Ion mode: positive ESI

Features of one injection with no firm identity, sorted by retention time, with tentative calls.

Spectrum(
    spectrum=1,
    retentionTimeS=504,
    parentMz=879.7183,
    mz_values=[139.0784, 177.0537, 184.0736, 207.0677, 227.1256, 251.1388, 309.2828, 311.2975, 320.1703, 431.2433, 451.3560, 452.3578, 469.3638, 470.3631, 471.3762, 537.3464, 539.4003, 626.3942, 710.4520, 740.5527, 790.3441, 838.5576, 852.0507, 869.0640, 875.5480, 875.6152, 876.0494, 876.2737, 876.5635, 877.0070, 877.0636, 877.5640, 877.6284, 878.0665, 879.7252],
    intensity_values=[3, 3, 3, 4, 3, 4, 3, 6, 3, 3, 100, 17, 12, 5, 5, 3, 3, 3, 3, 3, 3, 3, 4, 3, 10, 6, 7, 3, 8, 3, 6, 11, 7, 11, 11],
    annotation=["", "", "", "", "", "", "", "", "", "", "", "", "C29H50NaO3+", "", "", "", "", "", "", "", "", "", "", "", "", "", "", "", "", "", "", "", "", "", "C58H96NaO4+ precursor"]
)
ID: Best ion formula, uncertain: C58H96NaO4+. A better scan would help confirm this.

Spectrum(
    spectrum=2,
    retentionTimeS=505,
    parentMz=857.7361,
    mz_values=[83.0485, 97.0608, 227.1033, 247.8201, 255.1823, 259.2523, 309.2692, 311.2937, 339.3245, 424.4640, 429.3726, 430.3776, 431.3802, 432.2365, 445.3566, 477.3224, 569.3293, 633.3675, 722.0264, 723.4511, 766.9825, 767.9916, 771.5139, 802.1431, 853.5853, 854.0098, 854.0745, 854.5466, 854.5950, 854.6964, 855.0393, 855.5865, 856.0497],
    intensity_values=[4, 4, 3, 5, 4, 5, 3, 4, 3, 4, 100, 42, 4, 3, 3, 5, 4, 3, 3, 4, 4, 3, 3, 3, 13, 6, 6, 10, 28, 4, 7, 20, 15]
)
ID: Best ion formula, uncertain: C58H97O4+. A better scan would help confirm this.

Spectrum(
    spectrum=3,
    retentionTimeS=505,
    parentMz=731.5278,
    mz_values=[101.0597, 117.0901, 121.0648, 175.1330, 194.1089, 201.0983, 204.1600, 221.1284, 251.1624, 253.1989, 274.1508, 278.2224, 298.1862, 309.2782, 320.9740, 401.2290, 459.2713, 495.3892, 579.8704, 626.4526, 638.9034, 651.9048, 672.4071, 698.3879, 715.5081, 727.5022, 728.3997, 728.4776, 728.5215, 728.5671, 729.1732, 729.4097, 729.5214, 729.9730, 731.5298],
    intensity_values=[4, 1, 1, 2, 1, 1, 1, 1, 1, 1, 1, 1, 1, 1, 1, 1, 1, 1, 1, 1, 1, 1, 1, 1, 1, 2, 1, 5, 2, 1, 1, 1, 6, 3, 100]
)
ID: Low-mass fragments fit 121.0648 C8H9O+, 101.0597 C5H9O2+.

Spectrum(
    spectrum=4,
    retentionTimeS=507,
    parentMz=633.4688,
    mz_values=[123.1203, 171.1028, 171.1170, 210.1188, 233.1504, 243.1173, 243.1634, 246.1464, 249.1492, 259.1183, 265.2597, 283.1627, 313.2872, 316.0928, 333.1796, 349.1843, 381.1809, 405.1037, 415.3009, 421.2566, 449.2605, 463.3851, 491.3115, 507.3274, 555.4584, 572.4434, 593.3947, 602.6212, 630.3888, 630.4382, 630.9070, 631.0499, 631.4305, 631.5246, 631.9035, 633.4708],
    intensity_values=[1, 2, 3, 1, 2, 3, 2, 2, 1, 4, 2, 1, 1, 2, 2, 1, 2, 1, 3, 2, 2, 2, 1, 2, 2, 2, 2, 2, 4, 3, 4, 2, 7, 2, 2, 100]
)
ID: Best ion formula, uncertain: C38H65O7+. A better scan would help confirm this.

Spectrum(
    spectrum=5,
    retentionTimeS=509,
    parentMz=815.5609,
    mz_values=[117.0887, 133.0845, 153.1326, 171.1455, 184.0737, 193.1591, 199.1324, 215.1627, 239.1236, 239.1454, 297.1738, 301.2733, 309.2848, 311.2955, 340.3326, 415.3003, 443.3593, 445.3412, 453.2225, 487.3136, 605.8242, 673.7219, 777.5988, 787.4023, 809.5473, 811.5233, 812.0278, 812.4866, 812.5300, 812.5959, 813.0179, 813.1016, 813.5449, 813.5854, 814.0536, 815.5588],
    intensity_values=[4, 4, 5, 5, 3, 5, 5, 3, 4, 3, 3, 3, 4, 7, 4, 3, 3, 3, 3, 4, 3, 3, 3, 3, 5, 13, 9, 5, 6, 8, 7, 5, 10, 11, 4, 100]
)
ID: Best ion formula, uncertain: C42H82NNaO10P+. What was isolated is the M+1 isotope of that ion.

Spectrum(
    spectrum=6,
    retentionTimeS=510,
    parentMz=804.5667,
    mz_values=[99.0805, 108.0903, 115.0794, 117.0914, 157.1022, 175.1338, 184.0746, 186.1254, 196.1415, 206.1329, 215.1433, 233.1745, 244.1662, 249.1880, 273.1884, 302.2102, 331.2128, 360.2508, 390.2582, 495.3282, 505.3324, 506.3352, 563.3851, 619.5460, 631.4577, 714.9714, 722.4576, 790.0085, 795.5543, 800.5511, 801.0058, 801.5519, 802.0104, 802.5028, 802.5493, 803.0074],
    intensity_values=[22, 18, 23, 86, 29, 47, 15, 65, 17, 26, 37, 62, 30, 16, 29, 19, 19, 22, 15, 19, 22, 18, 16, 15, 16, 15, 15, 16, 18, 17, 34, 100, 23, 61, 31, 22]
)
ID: Low-mass fragments fit 117.0914 C6H13O2+, 99.0805 C6H11O+.

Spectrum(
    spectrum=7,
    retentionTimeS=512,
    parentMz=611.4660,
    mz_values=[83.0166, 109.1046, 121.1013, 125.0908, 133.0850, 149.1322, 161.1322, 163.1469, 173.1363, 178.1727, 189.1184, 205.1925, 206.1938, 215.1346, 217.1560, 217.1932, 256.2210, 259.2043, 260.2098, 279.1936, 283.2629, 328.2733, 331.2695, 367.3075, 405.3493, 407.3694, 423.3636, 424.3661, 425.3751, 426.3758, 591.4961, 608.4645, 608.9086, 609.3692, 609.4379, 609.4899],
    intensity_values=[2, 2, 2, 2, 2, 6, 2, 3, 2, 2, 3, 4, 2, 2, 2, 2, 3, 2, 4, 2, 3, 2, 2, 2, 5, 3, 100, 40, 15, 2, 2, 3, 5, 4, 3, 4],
    annotation=["", "", "", "", "", "C11H17+", "", "", "", "", "", "", "", "", "", "", "", "", "", "", "", "", "", "", "C30H45+", "", "C30H47O+", "", "", "", "", "", "", "", "", ""]
)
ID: Ion C39H63O5+, likely [M+H]+ of C39H62O5; structure open. Class: Prenol lipids. A better scan would help confirm this.

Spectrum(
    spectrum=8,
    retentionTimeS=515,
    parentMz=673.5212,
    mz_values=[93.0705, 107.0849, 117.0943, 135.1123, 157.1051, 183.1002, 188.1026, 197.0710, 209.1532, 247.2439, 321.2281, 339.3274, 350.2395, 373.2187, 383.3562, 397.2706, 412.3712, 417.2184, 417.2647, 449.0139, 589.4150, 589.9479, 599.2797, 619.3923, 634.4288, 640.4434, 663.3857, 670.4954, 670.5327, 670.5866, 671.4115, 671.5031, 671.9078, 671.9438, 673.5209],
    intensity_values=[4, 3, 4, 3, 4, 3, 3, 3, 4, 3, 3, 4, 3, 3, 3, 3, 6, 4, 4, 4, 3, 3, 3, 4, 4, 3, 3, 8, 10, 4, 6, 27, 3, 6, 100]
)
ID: Low-mass fragments fit 135.1123 C5H15N2O2+, 107.0849 C8H11+, 93.0705 C7H9+.

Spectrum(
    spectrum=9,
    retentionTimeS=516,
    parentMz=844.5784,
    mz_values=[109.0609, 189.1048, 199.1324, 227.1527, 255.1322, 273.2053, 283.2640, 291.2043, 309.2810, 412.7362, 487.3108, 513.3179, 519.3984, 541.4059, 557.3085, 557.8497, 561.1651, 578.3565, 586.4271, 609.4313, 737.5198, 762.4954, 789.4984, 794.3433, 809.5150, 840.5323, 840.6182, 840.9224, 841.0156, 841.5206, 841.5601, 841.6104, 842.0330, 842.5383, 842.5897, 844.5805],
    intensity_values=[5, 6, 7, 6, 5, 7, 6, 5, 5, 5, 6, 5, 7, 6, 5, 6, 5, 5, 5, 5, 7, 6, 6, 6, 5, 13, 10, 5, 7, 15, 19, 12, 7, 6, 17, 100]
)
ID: Best ion formula, uncertain: C47H84NNaO8P+. Another ion of the same compound would help confirm this.

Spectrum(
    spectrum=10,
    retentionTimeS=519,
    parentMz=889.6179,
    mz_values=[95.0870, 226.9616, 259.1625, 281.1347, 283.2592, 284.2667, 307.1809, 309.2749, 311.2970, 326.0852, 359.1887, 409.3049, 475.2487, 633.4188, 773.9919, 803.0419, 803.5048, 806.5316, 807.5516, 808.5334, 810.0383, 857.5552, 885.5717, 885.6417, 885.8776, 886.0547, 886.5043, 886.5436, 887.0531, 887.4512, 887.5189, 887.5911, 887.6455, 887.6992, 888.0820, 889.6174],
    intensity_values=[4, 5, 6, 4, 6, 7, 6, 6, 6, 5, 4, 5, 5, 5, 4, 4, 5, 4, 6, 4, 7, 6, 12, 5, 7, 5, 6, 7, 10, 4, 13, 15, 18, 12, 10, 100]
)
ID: Best ion formula, uncertain: C46H90NaO14+. A better scan would help confirm this.

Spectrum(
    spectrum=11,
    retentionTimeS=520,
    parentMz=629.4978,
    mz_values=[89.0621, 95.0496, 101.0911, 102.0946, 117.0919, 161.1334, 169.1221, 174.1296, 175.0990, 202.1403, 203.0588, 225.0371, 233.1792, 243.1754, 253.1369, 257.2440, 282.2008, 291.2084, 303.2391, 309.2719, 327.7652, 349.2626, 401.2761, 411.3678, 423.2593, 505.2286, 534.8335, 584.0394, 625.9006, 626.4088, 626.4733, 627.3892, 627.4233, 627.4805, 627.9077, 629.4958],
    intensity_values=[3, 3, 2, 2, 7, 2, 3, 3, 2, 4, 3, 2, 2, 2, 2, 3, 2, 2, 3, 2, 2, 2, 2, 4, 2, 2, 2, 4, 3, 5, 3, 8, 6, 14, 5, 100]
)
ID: Low-mass fragments fit 169.1221 C10H17O2+, 95.0496 C6H7O+.

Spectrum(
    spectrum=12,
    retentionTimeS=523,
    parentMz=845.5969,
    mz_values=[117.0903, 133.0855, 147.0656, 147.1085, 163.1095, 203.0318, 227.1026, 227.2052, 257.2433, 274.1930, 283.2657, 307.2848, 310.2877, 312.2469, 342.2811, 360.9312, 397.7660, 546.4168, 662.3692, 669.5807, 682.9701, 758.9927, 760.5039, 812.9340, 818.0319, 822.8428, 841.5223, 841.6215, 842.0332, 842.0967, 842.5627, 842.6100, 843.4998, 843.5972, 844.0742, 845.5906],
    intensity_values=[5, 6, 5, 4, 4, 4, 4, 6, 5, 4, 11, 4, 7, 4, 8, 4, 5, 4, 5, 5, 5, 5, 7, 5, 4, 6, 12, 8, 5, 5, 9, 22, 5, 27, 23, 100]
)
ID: Best ion formula, uncertain: C44H86NaO13+. A better scan would help confirm this.

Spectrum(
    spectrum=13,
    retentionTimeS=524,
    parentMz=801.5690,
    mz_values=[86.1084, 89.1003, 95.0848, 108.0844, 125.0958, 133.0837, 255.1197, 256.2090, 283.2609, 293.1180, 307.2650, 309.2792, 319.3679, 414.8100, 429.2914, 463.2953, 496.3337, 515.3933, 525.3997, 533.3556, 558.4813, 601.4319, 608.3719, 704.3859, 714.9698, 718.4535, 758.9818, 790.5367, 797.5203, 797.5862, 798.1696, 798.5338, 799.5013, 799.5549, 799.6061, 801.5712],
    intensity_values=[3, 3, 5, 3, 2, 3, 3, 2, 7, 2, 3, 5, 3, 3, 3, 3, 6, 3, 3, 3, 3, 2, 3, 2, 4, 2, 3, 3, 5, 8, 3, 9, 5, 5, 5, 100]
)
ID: Best ion formula, uncertain: C42H82NaO12+. A better scan would help confirm this.

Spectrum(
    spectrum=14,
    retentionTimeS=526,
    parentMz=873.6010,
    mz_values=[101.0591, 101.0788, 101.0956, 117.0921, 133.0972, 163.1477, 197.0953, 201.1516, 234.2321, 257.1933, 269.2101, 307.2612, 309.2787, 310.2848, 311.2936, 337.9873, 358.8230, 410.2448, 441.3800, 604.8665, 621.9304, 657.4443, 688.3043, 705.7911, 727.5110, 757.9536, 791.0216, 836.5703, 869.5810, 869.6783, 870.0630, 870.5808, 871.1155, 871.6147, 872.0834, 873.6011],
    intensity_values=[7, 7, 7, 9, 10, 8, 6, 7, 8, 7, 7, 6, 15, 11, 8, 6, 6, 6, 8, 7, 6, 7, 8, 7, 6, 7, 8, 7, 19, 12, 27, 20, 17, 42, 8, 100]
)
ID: Low-mass fragments fit 163.1477 C12H19+, 133.0972 C5H13N2O2+.

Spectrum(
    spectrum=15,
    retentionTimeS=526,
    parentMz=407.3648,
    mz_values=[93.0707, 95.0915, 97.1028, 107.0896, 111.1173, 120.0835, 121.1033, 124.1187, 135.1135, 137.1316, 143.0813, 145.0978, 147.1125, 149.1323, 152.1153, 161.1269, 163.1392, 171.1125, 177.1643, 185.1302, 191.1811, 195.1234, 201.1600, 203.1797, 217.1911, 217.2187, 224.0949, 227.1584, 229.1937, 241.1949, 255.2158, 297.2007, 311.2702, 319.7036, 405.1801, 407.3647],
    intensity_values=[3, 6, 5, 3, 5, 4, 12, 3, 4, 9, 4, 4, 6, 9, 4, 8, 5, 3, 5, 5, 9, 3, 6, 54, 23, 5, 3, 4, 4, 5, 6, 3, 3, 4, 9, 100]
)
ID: Best ion formula, uncertain: C30H47+. A better scan would help confirm this.

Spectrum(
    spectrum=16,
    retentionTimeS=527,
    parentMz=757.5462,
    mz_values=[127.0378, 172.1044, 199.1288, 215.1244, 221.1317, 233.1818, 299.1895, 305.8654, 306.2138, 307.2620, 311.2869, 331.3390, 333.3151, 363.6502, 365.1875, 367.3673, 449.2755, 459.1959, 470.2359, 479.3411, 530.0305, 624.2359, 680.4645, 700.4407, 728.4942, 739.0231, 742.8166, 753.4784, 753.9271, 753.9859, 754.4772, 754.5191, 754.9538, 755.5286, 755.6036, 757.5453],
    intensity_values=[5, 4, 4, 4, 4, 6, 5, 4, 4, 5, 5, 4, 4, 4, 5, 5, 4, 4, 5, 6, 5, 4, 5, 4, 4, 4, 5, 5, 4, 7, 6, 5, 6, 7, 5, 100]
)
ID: Best ion formula, uncertain: C40H78NaO11+. Another ion of the same compound would help confirm this.
